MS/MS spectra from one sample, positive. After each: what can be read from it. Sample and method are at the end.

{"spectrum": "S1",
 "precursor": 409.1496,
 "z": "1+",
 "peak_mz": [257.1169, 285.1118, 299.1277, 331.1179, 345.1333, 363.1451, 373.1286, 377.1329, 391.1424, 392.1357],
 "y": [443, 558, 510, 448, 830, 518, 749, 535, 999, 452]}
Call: Precursor loses 2 H2O to 373.1286, CH2O2 + H2O to 345.1333. Eluted at 4.1 min.

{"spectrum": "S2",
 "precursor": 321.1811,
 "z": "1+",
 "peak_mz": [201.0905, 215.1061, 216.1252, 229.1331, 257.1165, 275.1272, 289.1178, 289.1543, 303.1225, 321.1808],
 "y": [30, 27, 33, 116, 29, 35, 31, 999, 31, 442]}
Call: Tentative composition C17H25N2O4+. This scan alone may not settle the call. (p = 0.73). Eluted at 4.2 min.
Assigned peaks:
- 321.1808 = precursor
- 289.1543 = C16H21N2O3+
- 229.1331 = C14H17N2O+

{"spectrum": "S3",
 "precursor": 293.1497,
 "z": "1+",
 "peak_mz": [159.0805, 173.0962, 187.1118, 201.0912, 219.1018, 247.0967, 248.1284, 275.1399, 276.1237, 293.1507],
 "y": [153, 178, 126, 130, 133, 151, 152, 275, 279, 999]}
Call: Ion formula C15H21N2O4+; adduct and structure open. (p = 0.97). Eluted at 4.2 min.
Candidates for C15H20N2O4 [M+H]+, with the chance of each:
- Epiderstatin, CC1CC(C)C(O)=NC1=CC(=O)CC1CC(=O)N=C(O)C1 (19%)
- Bripiodionen, CC(C)C1OC(=C2C(=O)C(CC(N)=O)N=C2O)C=CC1C (13%)
- other (68%)
Assigned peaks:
- 293.1507 = precursor
- 248.1284 = C14H18NO3+
- 247.0967 = C14H15O4+
- 219.1018 = C13H15O3+
- 201.0912 = C13H13O2+
- 187.1118 = C13H15O+
- 173.0962 = C12H13O+
- 159.0805 = C11H11O+

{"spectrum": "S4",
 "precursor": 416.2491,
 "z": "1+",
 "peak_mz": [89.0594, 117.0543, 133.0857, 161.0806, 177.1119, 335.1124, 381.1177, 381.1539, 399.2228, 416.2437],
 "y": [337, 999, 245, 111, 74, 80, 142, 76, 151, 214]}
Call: Tentatively COC(=O)COCCOCCOCCOCCOCCOCCOCCO or a related isomer (C17H34O10, [M+NH4]+). (p = 0.52). Eluted at 4.0 min.
Candidates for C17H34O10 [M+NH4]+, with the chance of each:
- COC(=O)COCCOCCOCCOCCOCCOCCOCCO (38%)
- other (62%)
Assigned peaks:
- 416.2437 = precursor
- 399.2228 = C17H35O10+
- 177.1119 = C8H17O4+
- 161.0806 = C7H13O4+
- 133.0857 = C6H13O3+
- 117.0543 = C5H9O3+
- 89.0594 = C4H9O2+

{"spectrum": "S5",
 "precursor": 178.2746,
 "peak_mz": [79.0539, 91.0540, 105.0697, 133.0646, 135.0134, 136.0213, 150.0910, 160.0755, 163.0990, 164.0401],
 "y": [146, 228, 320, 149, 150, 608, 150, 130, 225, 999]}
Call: No confident match or formula. Eluted at 4.2 min.

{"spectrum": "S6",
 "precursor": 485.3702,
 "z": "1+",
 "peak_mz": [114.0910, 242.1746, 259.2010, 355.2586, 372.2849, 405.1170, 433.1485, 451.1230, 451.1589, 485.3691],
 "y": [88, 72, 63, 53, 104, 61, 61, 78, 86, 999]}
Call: Tentative composition C25H49N4O5+. (p = 0.54). Eluted at 4.0 min.
Assigned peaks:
- 485.3691 = precursor
- 372.2849 = C19H38N3O4+
- 355.2586 = C19H35N2O4+
- 259.2010 = C13H27N2O3+
- 242.1746 = C13H24NO3+
- 114.0910 = C6H12NO+

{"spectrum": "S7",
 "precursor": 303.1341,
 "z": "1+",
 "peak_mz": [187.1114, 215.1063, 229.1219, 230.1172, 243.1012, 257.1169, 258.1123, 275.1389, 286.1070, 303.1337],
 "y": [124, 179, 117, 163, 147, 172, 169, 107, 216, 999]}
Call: Tentative composition C16H19N2O4+. This scan alone may not settle the call. (p = 0.77). Eluted at 4.2 min.
Assigned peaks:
- 303.1337 = precursor
- 286.1070 = C16H16NO4+
- 275.1389 = C15H19N2O3+
- 258.1123 = C15H16NO3+
- 243.1012 = C15H15O3+
- 230.1172 = C14H16NO2+
- 229.1219 = C15H17O2+
- 215.1063 = C14H15O2+
- 187.1114 = C13H15O+

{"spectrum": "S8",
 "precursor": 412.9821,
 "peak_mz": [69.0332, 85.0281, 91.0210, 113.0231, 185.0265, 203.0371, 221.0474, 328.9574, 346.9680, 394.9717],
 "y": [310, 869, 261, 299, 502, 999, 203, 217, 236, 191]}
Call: Precursor loses H2O to 394.9717. Small ions: 113.0231 C5H5O3+, 85.0281 C4H5O2+, 69.0332 C4H5O+. Eluted at 4.0 min.

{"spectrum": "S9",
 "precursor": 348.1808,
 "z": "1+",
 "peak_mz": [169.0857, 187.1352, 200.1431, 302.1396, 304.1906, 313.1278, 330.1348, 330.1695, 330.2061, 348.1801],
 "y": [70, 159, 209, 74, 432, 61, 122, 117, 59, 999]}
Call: C19H26NO5+; most likely C19H25NO5 as [M+H]+. No structure assigned. (p = 0.74). Eluted at 4.2 min.
Assigned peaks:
- 348.1801 = precursor
- 330.1695 = C19H24NO4+
- 304.1906 = C18H26NO3+
- 200.1431 = C14H18N+
- 187.1352 = C13H17N+•
- 169.0857 = C9H13O3+

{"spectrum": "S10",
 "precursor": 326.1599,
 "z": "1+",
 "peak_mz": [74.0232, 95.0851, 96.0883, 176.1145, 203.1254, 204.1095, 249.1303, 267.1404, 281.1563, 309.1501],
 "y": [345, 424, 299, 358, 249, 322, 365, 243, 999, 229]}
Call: Tentative composition C16H24NO6+. Some main peaks are unassigned, so the spectrum may be mixed. Eluted at 4.0 min.

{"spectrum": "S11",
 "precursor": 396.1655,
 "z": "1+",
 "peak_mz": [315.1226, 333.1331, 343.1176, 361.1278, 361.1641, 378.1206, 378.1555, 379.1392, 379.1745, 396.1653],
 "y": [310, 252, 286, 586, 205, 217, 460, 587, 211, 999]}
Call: Ion formula C19H26NO8+; adduct and structure open. (p = 1.00). Eluted at 4.1 min.
Assigned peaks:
- 396.1653 = precursor
- 361.1278 = C19H21O7+
- 343.1176 = C19H19O6+
- 333.1331 = C18H21O6+
- 315.1226 = C18H19O5+

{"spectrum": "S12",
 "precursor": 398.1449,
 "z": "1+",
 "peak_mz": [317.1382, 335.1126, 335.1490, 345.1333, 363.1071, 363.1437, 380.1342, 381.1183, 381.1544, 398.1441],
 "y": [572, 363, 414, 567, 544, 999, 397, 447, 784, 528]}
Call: Ion formula C18H24NO9+; adduct and structure open. Eluted at 4.2 min.

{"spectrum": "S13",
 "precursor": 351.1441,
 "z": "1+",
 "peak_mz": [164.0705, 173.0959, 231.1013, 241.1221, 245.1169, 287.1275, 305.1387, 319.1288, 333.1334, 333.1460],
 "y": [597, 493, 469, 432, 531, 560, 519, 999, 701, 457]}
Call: C18H23O7+; most likely C18H22O7 as [M+H]+. No structure assigned. (p = 0.92). Eluted at 4.1 min.
Assigned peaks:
- 333.1334 = C18H21O6+
- 305.1387 = C17H21O5+
- 287.1275 = C17H19O4+
- 245.1169 = C15H17O3+
- 241.1221 = C16H17O2+
- 231.1013 = C14H15O3+
- 173.0959 = C12H13O+

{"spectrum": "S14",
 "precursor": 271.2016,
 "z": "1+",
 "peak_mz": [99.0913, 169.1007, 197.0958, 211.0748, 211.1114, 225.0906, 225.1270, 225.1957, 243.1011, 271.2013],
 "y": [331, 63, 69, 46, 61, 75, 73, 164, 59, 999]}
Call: Tentative composition C14H27N2O3+. This scan alone may not settle the call. Eluted at 4.0 min.

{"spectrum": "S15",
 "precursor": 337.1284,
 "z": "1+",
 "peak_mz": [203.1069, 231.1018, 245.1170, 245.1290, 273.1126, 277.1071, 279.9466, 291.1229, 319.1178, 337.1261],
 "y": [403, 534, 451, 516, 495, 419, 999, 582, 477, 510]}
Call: C17H21O7+; most likely C17H20O7 as [M+H]+. No structure assigned. (p = 0.83). Eluted at 4.2 min.
Assigned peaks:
- 337.1261 = precursor
- 319.1178 = C17H19O6+
- 291.1229 = C16H19O5+
- 277.1071 = C15H17O5+
- 273.1126 = C16H17O4+
- 245.1170 = C15H17O3+
- 231.1018 = C14H15O3+
- 203.1069 = C13H15O2+

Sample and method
Mass spectrometer: Orbitrap Fusion Lumos
Material: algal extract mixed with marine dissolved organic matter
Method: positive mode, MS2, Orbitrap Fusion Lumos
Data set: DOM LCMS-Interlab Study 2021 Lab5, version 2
